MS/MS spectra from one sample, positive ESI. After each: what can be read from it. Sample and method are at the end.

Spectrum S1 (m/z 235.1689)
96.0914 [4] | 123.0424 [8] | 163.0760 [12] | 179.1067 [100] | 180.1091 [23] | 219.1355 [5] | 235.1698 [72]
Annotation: Ion formula probably C15H23O2+. The call may need more than this one scan. Retention 6.0 min.
Candidates for C15H22O2 [M+H]+, with the chance of each: 3,5-Ditert-butyl-4-hydroxybenzaldehyde, CC(C)(C)c1cc(C=O)cc(C(C)(C)C)c1O: 0.49; 3,5-Di-tert-butylsalicylaldehyde, CC(C)(C)c1cc(C=O)c(O)c(C(C)(C)C)c1: 0.03; not listed: 0.48
Annotated peaks: 163.0760 C10H11O2+ (C5H12 lost); 179.1067 C11H15O2+ (C4H8 lost); 235.1698 precursor

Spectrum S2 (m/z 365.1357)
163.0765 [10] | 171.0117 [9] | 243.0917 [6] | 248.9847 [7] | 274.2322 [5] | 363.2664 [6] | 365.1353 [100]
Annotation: Composition C20H22NaO5+; not identified further. This ion alone may not settle the call. Retention 6.2 min.

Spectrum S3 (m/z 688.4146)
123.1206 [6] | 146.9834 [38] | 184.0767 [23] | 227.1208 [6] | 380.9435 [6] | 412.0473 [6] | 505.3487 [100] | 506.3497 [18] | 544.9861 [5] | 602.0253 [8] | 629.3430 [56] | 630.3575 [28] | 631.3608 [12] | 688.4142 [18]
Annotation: A weak lead: PC 25:1;O2, C33H64NO10P, [M+Na]+. Retention 6.4 min.
Annotated peaks: 146.9834 C4H4O4P+; 505.3487 C28H50NaO6+ (C5H14NO4P lost); 629.3430 C30H55NaO10P+ (C3H9N lost); 688.4142 precursor

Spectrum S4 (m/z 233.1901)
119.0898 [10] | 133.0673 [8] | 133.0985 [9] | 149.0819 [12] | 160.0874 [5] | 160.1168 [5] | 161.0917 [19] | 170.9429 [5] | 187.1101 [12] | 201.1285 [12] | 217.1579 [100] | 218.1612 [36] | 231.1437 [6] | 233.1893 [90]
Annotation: Ion formula probably C16H25O+. The call may need more than this one scan. Retention 6.4 min.
Annotated peaks: 217.1579 C15H21O+ (CH4 lost); 233.1893 precursor

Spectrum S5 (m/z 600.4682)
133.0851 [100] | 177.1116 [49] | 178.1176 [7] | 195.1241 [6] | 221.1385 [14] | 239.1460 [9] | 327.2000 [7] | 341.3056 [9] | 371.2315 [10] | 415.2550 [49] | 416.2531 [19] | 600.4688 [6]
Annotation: [M+NH4]+ of C30H62O10; a weak lead is Polidocanol, CCCCCCCCCCCCOCCOCCOCCOCCOCCOCCOCCOCCOCCO or something close to it. Retention 6.5 min.
Candidates for C30H62O10 [M+NH4]+, with the chance of each: Polidocanol, CCCCCCCCCCCCOCCOCCOCCOCCOCCOCCOCCOCCOCCO: 0.70; not listed: 0.30
Annotated peaks: 133.0851 C6H13O3+; 177.1116 C8H17O4+; 221.1385 C10H21O5+; 327.2000 C14H31O8+; 600.4688 precursor

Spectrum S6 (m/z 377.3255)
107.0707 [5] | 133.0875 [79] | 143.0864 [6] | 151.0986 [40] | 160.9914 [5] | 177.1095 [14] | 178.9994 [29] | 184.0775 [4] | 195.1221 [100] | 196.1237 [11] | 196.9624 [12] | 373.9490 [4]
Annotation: Ion formula probably C21H45O5+. This ion alone may not settle the call. Some main peaks are unassigned, so the spectrum may be mixed. Retention 6.8 min.

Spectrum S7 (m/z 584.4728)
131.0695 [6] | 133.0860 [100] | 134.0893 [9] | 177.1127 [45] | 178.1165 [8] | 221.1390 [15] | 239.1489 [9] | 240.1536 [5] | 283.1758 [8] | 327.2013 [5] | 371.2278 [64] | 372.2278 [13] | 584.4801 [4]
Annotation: Ion formula probably C30H66NO9+. Retention 7.1 min.
Candidates for C30H62O9 [M+NH4]+, with the chance of each: CCCCCCCCCCCCCCOCCOCCOCCOCCOCCOCCOCCOCCO: 0.47; not listed: 0.53
Annotated peaks: 131.0695 C6H11O3+; 133.0860 C6H13O3+; 177.1127 C8H17O4+; 239.1489 C10H23O6+; 327.2013 C14H31O8+; 371.2278 C16H35O9+

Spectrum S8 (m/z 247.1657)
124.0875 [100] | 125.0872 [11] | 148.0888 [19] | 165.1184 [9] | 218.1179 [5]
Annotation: Ion formula probably C12H19N6+. This scan alone may not settle the call. Retention 7.5 min.
Annotated peaks: 124.0875 C6H10N3+ (C6H9N3 lost)

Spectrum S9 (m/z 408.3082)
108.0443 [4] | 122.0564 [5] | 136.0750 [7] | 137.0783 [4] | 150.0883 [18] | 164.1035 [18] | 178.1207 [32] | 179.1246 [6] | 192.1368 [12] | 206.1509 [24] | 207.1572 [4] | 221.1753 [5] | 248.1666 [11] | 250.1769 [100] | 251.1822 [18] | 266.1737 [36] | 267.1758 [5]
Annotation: Fragments with one fitting formula: 136.0750 C8H10NO+. Retention 7.5 min.

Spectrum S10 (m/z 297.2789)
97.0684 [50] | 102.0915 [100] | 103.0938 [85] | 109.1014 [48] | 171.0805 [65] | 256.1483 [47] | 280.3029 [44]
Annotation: Likely formula C19H36O2 ([M+H]+, ion C19H37O2+). Some main peaks are unassigned, so the spectrum may be mixed. Retention 7.8 min.

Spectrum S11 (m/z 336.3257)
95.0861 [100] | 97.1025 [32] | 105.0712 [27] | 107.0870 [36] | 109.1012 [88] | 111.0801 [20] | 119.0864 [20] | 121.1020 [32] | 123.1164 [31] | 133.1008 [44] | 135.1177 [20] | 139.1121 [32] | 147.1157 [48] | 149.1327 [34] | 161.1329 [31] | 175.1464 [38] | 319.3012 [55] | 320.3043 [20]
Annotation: A weak lead: FA 22:2 amide, C22H41NO, [M+H]+. Retention 7.9 min.
Annotated peaks: 95.0861 C7H11+; 109.1012 C8H13+; 111.0801 C7H11O+; 123.1164 C9H15+; 133.1008 C10H13+; 139.1121 C9H15O+ (C13H27N lost); 147.1157 C11H15+ (C11H27NO lost); 149.1327 C11H17+ (C11H25NO lost); 161.1329 C12H17+ (C10H25NO lost)

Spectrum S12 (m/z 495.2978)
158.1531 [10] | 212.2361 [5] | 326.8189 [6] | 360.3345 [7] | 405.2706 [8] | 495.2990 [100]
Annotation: Ion formula probably C29H45NaO3P+. This ion alone may not settle the call. Retention 8.2 min.

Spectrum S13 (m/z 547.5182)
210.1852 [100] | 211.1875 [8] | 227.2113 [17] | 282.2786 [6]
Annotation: Formula candidates: C35H67N2O2+, score 0.12. Retention 8.5 min.

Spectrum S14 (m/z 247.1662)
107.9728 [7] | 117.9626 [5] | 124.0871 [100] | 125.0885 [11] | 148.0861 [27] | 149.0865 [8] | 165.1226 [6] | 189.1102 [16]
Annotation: Possibly a dimer of the ion at 124.0871. Fragments with one fitting formula: 165.1226 C6H17N2O3+, 124.0871 C6H10N3+. Retention 8.5 min.

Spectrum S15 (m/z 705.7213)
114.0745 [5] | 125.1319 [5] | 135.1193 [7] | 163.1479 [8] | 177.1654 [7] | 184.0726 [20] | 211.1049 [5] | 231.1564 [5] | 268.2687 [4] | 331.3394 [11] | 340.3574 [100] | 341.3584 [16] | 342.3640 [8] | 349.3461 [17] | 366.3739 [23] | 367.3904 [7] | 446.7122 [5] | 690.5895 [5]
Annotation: Fragments with one fitting formula: 163.1479 C12H19+. Formula candidates: C46H93N2O2+, score 0.10. Retention 8.8 min.

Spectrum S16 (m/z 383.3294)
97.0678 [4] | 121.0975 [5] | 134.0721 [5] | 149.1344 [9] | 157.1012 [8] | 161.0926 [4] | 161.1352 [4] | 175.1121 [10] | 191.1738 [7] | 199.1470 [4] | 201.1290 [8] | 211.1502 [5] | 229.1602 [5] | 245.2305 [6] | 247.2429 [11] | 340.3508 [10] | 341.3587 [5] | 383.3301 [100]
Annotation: Composition C27H43O+; not identified further. This scan alone may not settle the call. Retention 9.0 min.

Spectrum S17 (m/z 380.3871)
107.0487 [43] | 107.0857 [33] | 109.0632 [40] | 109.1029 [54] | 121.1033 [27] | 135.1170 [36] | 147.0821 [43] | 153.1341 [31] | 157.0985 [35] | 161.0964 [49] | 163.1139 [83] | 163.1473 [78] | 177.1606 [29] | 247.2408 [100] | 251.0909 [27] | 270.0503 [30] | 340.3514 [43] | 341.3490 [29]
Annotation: Fragments with one fitting formula: 163.1473 C12H19+, 135.1170 C10H15+, 107.0857 C8H11+, 107.0487 C7H7O+. Retention 9.0 min.

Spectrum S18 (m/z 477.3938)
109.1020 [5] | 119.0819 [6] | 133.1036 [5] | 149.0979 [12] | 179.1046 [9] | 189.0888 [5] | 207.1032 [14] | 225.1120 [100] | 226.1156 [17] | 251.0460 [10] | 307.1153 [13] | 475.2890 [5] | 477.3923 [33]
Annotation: Formula candidates: C30H53O4+, score 0.12. Retention 9.1 min.

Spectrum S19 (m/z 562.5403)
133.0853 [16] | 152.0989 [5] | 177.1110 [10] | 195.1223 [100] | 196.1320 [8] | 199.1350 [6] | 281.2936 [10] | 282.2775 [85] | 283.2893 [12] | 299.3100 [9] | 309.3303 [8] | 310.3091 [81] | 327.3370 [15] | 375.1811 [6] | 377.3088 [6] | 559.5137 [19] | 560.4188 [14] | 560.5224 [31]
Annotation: Fragments with one fitting formula: 133.0853 C6H13O3+. Possible markers: 133.0853 (polyethylene glycol unit). Retention 9.7 min.

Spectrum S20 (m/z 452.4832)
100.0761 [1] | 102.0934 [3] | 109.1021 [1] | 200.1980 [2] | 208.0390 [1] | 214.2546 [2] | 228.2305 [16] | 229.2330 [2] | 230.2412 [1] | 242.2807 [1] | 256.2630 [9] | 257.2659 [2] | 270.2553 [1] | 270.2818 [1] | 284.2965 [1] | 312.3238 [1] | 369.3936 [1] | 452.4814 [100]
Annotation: Ion formula probably C30H62NO+. This scan alone may not settle the call. Retention 10.0 min.

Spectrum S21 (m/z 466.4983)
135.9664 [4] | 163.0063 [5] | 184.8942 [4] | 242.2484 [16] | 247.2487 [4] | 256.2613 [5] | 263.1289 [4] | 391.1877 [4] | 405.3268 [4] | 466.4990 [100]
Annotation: Ion formula probably C31H64NO+. Retention 10.4 min.

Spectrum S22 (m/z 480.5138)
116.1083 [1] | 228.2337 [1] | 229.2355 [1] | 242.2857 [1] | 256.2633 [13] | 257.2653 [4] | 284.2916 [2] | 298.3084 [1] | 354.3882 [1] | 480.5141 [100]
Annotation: [M+H]+ of C32H65NO; a weak lead is N-hexadecylhexadecanamide, CCCCCCCCCCCCCCCCNC(=O)CCCCCCCCCCCCCCC or something close to it. This scan alone may not settle the call. Retention 10.7 min.
Candidates for C32H65NO [M+H]+, with the chance of each: N-hexadecylhexadecanamide, CCCCCCCCCCCCCCCCNC(=O)CCCCCCCCCCCCCCC: 0.53; N-tetradecyloctadecanamide, CCCCCCCCCCCCCCCCCC(=O)NCCCCCCCCCCCCCC: 0.03; not listed: 0.44
Annotated peaks: 256.2633 C16H34NO+; 480.5141 precursor

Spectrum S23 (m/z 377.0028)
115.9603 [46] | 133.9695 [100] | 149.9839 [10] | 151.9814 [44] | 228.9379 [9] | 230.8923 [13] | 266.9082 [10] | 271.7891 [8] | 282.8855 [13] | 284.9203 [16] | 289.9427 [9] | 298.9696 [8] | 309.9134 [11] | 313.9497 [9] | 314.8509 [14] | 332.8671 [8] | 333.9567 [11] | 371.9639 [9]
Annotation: Likely inorganic or metal-containing ion. Retention 12.6 min.

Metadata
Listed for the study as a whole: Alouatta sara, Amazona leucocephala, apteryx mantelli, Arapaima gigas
MS platform: maXis
Method: positive ESI, C18, maXis qTOF
Dataset: BileAcid - AnimalExtracts 88 positive
